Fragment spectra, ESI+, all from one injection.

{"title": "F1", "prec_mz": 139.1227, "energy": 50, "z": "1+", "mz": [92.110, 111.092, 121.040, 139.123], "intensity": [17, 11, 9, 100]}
Ion formula C8H15N2+; adduct and structure open. This scan alone may not settle the call. RT 13.2 min.

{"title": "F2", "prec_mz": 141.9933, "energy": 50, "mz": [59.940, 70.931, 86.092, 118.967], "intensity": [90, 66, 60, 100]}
Reads as inorganic or metal-containing ion. The spectrum may be mixed. RT 13.2 min.

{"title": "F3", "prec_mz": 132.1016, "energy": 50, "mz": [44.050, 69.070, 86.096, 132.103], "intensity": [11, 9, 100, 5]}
[M+H]+ of C6H13NO2; probably Leucine, CC(C)CC(N)C(=O)O or a near isomer. Likely class: Carboxylic acids and derivatives. RT 13.2 min.
Candidates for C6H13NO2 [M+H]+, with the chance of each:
  0.82 Leucine, CC(C)CC(N)C(=O)O
  0.18 something else
Peak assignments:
  44.050 = C2H6N+ loss of C4H8O2
  69.070 = C5H9+ loss of CH5NO2
  86.096 = C5H12N+ loss of CH2O2
  132.103 = precursor

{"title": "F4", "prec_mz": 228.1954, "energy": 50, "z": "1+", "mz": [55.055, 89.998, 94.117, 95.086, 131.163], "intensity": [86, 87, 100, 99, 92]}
Tentative composition C13H26NO2+. RT 13.2 min.

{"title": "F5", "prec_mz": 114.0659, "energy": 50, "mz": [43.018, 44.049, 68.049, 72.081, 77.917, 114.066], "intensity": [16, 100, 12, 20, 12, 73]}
Tentative formulas, best first: C4H8N3O+ 0.55. Top candidate: [M+H]+ of C4H7N3O. If C4H8N3O+: assigned ions: 44.049 C2H6N+, 43.018 C2H3O+. The spectrum may be mixed. RT 13.2 min.

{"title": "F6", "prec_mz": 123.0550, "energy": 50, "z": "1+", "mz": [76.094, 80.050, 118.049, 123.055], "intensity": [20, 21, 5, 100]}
Likely formula C6H6N2O ([M+H]+, ion C6H7N2O+). RT 13.2 min.

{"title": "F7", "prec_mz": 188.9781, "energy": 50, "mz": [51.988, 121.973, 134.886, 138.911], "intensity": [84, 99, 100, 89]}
Reads as inorganic or metal-containing ion. RT 13.2 min.

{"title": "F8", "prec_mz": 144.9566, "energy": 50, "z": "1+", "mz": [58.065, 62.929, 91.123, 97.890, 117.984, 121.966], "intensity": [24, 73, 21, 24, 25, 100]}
Reads as inorganic or metal-containing ion. This scan alone may not settle the call. RT 13.2 min.

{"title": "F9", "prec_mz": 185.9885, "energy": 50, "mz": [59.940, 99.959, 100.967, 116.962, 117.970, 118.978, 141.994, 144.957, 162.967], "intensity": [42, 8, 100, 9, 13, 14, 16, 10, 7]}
Reads as inorganic or metal-containing ion. The spectrum may be mixed. RT 13.2 min.

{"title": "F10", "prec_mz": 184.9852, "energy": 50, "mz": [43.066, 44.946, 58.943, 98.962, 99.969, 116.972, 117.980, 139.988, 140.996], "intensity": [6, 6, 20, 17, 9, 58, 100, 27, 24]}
Reads as inorganic or metal-containing ion. RT 13.2 min.

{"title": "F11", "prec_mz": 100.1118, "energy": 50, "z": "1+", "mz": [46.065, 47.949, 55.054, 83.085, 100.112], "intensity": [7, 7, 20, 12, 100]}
Likely formula C6H13N ([M+H]+, ion C6H14N+). Likely class: Organonitrogen compounds. RT 13.2 min.
Candidates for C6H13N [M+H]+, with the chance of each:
  0.26 Cyclohexylamine, NC1CCCCC1
  0.05 2,2,3-trimethylcyclopropan-1-amine, CC1C(N)C1(C)C
  0.04 1,2-dimethylcyclobutan-1-amine, CC1CCC1(C)N
  0.65 something else
Peak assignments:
  46.065 = C2H8N+ loss of C4H6
  55.054 = C4H7+ loss of C2H7N
  83.085 = C6H11+ loss of NH3
  100.112 = precursor

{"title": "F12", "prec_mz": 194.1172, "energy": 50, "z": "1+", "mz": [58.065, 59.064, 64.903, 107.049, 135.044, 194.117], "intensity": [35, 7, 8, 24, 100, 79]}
Mass differences fit C3H9N to 135.044. RT 13.3 min.

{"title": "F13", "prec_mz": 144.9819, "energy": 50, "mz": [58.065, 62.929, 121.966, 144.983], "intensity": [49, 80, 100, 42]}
Reads as inorganic or metal-containing ion. This scan alone may not settle the call. The spectrum may be mixed. RT 13.3 min.

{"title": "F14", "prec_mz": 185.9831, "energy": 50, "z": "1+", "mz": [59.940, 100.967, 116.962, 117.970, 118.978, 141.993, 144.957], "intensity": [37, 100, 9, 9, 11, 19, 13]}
Reads as inorganic or metal-containing ion. RT 13.3 min.

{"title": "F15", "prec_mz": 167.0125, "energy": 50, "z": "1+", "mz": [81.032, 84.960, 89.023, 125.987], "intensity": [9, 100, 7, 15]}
Reads as inorganic or metal-containing ion. RT 13.3 min.

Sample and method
Acquired on: Thermo Orbitrap Exploris 240
Run type: blank
Study: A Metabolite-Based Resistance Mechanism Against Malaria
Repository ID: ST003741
